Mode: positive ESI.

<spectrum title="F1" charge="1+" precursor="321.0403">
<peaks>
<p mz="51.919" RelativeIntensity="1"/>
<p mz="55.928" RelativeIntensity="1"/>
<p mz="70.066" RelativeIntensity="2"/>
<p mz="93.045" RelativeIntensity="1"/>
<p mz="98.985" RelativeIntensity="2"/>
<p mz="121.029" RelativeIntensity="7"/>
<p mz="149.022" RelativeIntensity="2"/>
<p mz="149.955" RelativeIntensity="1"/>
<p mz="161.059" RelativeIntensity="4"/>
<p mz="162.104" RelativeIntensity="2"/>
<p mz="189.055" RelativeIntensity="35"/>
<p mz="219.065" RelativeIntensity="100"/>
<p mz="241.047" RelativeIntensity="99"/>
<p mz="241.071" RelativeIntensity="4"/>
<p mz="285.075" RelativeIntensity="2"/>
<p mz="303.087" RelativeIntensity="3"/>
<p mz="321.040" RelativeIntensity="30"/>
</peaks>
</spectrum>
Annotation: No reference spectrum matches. Formula: undetermined. RT = 161 s

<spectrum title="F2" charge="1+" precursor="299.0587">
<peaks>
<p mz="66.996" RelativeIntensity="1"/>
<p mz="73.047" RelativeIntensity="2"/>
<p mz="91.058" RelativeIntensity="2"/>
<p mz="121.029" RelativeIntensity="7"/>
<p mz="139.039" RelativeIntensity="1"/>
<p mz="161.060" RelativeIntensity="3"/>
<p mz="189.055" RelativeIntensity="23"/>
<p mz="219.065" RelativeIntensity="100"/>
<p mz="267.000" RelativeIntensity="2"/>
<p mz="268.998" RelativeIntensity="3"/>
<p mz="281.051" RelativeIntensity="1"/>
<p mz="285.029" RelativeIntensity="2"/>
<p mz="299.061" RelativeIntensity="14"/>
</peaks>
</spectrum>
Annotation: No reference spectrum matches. Formula: undetermined. RT = 162 s

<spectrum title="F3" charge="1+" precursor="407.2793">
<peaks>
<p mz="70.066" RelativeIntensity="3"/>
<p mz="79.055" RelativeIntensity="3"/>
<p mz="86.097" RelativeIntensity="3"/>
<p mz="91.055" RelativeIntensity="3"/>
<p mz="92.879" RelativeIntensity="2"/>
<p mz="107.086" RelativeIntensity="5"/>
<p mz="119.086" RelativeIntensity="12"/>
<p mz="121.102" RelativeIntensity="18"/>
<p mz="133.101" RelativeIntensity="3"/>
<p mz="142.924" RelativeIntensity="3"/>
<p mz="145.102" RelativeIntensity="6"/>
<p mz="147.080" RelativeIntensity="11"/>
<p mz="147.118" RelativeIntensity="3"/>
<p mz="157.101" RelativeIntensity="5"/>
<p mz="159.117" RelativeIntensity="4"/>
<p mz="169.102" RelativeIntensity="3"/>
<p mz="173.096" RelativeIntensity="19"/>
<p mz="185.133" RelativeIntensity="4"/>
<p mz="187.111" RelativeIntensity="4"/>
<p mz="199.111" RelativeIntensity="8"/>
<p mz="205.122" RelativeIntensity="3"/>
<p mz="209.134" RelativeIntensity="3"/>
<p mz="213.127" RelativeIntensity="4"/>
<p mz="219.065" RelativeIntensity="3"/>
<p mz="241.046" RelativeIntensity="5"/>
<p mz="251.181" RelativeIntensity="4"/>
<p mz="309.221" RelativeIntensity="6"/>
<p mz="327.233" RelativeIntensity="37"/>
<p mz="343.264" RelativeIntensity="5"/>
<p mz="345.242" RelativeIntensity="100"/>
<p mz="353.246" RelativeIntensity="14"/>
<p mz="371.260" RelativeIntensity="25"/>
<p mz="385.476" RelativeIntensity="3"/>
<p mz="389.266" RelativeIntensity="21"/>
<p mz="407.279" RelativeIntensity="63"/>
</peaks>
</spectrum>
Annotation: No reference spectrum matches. Formula: undetermined. RT = 164 s

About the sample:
Organism: Fusarium avenaceum
MS platform: Q Exactive Plus
Preparation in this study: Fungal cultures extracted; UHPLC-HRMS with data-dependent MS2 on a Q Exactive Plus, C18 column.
Method: UHPLC-HRMS ddMS2 C18 Q Exactive Plus
Project: environmental fungi dataset 01
MassIVE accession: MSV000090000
